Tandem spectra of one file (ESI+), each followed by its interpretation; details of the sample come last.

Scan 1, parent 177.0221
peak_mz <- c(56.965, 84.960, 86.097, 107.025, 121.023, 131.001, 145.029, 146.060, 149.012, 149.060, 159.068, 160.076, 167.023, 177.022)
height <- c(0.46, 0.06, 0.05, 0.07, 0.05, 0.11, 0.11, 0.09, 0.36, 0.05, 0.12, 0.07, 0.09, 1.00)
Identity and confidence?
Likely calcium adduct ion: CaC8H9O2+. Elutes at 135 s.

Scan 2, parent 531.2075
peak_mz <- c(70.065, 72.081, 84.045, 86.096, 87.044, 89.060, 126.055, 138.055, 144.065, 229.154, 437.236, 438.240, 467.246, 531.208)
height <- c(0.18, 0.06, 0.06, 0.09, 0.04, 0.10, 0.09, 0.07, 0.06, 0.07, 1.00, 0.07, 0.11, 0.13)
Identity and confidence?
By mass alone: 126.055 C6H8NO2+, 89.060 C4H9O2+, 86.096 C5H12N+, 84.045 C4H6NO+, 70.065 C4H8N+. Formula: undetermined. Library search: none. Elutes at 141 s.

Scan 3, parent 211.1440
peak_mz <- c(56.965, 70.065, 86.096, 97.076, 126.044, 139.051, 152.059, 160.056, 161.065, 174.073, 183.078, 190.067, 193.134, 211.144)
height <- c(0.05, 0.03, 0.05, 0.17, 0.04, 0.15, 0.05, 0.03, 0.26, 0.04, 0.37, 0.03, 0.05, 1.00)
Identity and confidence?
Losses from the precursor: H2O to 193.134. Ion formula probably C11H19N2O2+. Elutes at 136 s.

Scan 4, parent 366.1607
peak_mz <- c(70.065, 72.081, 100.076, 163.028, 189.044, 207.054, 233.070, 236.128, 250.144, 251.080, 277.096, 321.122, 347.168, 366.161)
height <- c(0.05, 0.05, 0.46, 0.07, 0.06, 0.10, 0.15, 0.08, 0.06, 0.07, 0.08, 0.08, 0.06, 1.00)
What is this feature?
By mass alone: 100.076 C5H10NO+, 72.081 C4H10N+, 70.065 C4H8N+. Formula: undetermined. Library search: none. Elutes at 122 s.

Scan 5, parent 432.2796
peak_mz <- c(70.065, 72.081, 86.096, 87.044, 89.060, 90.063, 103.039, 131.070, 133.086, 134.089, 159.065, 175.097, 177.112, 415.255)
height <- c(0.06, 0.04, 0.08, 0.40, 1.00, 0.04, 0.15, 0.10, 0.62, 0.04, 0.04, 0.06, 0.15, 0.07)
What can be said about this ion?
[M+NH4]+ of C18H38O10, probably Nonaethylene glycol, OCCOCCOCCOCCOCCOCCOCCOCCOCCO. Likely class: Organooxygen compounds. Elutes at 137 s.
Chance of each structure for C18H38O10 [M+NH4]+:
Nonaethylene glycol, OCCOCCOCCOCCOCCOCCOCCOCCOCCO 84%
something else 16%

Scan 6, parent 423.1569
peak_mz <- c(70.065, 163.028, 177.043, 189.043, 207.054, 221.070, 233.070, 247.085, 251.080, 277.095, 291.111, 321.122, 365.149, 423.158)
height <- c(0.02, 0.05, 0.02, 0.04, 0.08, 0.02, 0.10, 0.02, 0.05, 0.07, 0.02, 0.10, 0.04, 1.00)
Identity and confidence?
By mass alone: 70.065 C4H8N+. Formula: undetermined. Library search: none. Elutes at 140 s.

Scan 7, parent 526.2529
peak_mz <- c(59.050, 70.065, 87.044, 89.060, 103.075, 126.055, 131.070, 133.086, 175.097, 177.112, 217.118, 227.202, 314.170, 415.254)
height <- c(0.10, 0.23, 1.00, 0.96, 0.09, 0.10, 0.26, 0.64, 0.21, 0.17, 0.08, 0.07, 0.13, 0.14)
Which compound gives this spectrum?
By mass alone: 131.070 C6H11O3+, 89.060 C4H9O2+, 87.044 C4H7O2+, 70.065 C4H8N+, 59.050 C3H7O+. Formula: undetermined. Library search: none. Elutes at 137 s.

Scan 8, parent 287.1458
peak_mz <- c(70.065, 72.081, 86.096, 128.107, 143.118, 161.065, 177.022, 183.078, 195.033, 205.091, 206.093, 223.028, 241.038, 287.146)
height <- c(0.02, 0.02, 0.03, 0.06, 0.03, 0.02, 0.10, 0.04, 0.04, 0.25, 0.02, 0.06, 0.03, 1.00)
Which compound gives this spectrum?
By mass alone: 128.107 C7H14NO+, 86.096 C5H12N+, 72.081 C4H10N+, 70.065 C4H8N+. Formula: undetermined. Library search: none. Elutes at 133 s.

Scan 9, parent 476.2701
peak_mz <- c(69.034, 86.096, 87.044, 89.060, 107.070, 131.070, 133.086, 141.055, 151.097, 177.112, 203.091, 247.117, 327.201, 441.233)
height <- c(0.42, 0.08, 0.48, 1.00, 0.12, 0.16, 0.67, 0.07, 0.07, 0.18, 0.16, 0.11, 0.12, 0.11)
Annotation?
Losses from the precursor: H2O + NH3 to 441.233. C19H42NO12+; most likely C19H38O12 as [M+NH4]+. No structure assigned. Elutes at 136 s.

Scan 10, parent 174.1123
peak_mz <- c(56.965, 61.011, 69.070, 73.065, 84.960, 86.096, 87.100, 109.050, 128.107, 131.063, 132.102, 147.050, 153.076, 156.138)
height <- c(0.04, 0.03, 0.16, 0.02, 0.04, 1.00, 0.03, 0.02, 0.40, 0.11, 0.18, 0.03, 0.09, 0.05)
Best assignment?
Losses from the precursor: C2H2O to 132.102, CH2O2 to 128.107. Tentatively N-acetyl-l-leucine, CC(=O)NC(CC(C)C)C(=O)O or a related isomer (C8H15NO3, [M+H]+). Likely class: Carboxylic acids and derivatives. Elutes at 125 s.
Chance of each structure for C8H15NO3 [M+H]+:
N-acetyl-l-leucine, CC(=O)NC(CC(C)C)C(=O)O 61%
N-Acetyl-allo-isoleucine, CCC(C)C(NC(C)=O)C(=O)O 6%
N-acetyl-d-norleucine, CCCCC(NC(C)=O)C(=O)O 6%
something else 27%

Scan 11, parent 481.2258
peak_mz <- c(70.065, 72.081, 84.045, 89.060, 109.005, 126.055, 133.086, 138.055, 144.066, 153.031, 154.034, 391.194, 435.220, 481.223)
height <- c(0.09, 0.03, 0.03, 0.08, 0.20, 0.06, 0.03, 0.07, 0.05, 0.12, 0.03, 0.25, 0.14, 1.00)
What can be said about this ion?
Losses from the precursor: CH2O2 to 435.220. By mass alone: 144.066 C6H10NO3+, 126.055 C6H8NO2+, 89.060 C4H9O2+, 84.045 C4H6NO+, 70.065 C4H8N+. Formula: undetermined. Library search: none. Elutes at 136 s.

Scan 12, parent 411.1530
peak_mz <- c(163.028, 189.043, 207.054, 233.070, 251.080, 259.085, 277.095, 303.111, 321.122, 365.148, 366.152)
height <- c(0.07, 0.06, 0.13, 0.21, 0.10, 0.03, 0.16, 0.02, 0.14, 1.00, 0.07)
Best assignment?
Losses from the precursor: CH2O2 to 365.148. Tentative formulas, best first: C14H27N4O8S+ 0.09. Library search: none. Elutes at 126 s.

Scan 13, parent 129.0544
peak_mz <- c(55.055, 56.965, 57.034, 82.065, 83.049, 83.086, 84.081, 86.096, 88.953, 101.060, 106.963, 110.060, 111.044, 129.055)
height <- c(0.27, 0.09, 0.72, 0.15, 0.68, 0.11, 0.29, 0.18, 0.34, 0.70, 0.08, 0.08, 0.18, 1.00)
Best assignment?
Losses from the precursor: H2O to 111.044, CO to 101.060, CH2O2 to 83.049, C2H2O3 to 55.055. By mass alone: 111.044 C6H7O2+, 101.060 C5H9O2+, 83.049 C5H7O+, 57.034 C3H5O+, 55.055 C4H7+. Formula: undetermined. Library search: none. Elutes at 129 s.

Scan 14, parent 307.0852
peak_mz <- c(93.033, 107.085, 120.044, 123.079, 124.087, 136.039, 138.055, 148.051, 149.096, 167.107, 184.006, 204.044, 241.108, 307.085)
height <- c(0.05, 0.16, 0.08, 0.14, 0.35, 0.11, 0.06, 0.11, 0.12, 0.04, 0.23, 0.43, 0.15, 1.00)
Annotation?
[M+H]+ of C13H14N4O3S, probably Cc1cc(C)nc(NS(=O)(=O)c2ccc(NC=O)cc2)n1. Likely class: Benzene and substituted derivatives. Elutes at 138 s.
Chance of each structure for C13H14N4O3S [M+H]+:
Cc1cc(C)nc(NS(=O)(=O)c2ccc(NC=O)cc2)n1 71%
something else 29%

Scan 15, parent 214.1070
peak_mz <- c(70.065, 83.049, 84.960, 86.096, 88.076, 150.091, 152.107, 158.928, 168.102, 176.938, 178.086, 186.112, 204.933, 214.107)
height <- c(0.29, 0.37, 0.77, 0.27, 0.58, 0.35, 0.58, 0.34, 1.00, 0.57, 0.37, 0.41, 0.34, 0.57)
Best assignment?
Losses from the precursor: CO to 186.112, 2 H2O to 178.086, CH2O2 to 168.102, CH2O2 + H2O to 150.091. C10H16NO4+; most likely C10H15NO4 as [M+H]+. No structure assigned. Elutes at 124 s.

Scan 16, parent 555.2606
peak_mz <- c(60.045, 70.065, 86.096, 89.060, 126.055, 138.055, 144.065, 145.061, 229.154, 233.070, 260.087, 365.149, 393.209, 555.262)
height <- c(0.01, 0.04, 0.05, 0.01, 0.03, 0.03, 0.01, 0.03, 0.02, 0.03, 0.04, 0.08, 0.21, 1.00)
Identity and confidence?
Losses from the precursor: C6H10O5 to 393.209. By mass alone: 145.061 C5H9N2O3+, 144.065 C6H10NO3+, 126.055 C6H8NO2+, 86.096 C5H12N+, 70.065 C4H8N+. Formula: undetermined. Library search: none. Elutes at 129 s.

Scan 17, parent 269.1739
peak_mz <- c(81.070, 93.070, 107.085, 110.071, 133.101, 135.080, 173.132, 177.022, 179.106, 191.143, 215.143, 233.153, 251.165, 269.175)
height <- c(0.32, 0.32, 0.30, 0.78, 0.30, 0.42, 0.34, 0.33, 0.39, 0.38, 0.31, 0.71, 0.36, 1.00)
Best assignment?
Losses from the precursor: 2 H2O to 233.153, 3 H2O to 215.143. By mass alone: 135.080 C9H11O+, 110.071 C5H8N3+, 107.085 C8H11+, 93.070 C7H9+, 81.070 C6H9+. Formula: undetermined. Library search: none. Elutes at 134 s.

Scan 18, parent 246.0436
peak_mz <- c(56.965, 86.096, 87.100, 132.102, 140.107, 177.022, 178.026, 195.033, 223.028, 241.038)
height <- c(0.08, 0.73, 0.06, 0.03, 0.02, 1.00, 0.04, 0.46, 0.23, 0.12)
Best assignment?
Likely calcium adduct ion: CaC11H12NO3+. Elutes at 139 s.

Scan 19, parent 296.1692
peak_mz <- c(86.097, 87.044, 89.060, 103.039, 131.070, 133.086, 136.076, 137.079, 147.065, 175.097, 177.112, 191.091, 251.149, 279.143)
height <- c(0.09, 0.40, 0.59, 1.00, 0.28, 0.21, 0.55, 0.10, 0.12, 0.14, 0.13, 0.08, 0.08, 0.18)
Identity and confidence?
Losses from the precursor: NH3 to 279.143. Ion formula probably C12H26NO7+. Elutes at 131 s.

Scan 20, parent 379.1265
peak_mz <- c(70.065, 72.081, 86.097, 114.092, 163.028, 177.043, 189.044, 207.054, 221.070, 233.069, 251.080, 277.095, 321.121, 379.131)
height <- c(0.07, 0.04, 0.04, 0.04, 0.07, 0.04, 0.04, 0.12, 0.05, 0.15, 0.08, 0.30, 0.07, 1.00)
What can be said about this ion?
Likely metal adduct ion. Elutes at 123 s.

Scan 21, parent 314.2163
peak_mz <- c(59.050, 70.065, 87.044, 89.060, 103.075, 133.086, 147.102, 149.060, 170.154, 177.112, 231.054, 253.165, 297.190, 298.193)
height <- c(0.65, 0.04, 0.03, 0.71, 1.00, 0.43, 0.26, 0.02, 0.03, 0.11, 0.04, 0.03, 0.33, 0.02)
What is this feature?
Losses from the precursor: NH3 to 297.190. [M+NH4]+ of C13H28O7, probably hexaethylene glycol monomethyl ether, COCCOCCOCCOCCOCCOCCO. Likely class: Organooxygen compounds. Elutes at 141 s.
Chance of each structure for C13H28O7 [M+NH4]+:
hexaethylene glycol monomethyl ether, COCCOCCOCCOCCOCCOCCO 78%
something else 22%

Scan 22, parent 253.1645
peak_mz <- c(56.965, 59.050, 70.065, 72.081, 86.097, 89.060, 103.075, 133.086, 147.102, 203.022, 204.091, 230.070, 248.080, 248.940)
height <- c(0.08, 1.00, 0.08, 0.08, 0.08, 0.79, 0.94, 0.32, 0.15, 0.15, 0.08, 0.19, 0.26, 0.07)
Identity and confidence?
Tentatively 2,5,8,11,14-Pentaoxahexadecan-16-ol, COCCOCCOCCOCCOCCO or a related isomer (C11H24O6, [M+H]+). Elutes at 121 s.
Chance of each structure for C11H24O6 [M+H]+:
2,5,8,11,14-Pentaoxahexadecan-16-ol, COCCOCCOCCOCCOCCO 35%
something else 65%

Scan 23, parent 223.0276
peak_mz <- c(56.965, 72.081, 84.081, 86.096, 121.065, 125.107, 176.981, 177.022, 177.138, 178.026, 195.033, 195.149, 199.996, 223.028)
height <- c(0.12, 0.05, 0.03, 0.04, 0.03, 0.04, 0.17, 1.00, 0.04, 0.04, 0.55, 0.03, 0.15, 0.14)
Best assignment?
Likely calcium adduct ion: CaC9H11O4+. Elutes at 141 s.

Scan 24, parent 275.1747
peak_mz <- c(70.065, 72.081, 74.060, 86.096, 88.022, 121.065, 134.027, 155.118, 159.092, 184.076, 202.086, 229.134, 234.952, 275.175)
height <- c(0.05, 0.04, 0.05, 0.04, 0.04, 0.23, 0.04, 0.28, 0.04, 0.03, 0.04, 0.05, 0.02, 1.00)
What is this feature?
Losses from the precursor: C2H6O to 229.134. Ion formula probably C16H23N2O2+. Elutes at 140 s.

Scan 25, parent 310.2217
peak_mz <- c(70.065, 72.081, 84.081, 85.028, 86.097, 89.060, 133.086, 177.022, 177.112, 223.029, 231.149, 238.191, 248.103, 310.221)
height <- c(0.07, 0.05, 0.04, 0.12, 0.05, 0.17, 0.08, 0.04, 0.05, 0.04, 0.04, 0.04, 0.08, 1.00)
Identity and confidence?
Ion formula probably C14H32NO6+. A better scan would help confirm this. Elutes at 132 s.

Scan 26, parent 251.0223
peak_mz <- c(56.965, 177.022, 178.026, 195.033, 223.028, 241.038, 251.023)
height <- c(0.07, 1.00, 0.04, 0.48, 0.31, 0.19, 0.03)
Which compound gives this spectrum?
Likely calcium adduct ion: CaC10H11O5+. Elutes at 132 s.

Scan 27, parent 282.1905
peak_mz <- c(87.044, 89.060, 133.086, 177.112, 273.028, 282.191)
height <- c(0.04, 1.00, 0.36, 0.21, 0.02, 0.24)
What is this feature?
[M+NH4]+ of C12H24O6, probably 18-Crown-6, C1COCCOCCOCCOCCOCCO1. Likely class: Organooxygen compounds. Elutes at 126 s.
Chance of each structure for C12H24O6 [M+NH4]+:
18-Crown-6, C1COCCOCCOCCOCCOCCO1 79%
something else 21%

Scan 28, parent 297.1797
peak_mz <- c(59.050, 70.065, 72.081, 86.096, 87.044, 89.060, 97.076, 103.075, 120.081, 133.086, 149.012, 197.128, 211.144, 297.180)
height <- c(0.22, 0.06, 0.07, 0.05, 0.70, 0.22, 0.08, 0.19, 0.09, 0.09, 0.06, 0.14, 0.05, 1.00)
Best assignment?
Composition C15H25N2O4+; not identified further. A better scan would help confirm this. Elutes at 140 s.

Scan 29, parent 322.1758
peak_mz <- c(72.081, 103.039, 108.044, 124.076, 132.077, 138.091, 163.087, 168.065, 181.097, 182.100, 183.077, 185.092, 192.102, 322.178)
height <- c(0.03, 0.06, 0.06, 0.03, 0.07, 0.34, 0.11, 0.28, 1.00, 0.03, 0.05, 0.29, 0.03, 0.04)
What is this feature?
C16H24N3O4+; most likely C16H23N3O4 as [M+H]+. No structure assigned. A better scan would help confirm this. Elutes at 133 s.
Chance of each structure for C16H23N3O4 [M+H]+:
Gly-Phe-Val, CC(C)C(NC(=O)C(Cc1ccccc1)NC(=O)CN)C(=O)O 20%
something else 80%

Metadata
Organism or sample type: Homo sapiens
MS platform: Q Exactive
Study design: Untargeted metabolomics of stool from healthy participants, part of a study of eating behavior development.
Sample metadata: method: C18 RP-UHPLC, Q Exactive, positive mode; clinical group: healthy; extract: ethanol-water (9:1); material: stool
Project: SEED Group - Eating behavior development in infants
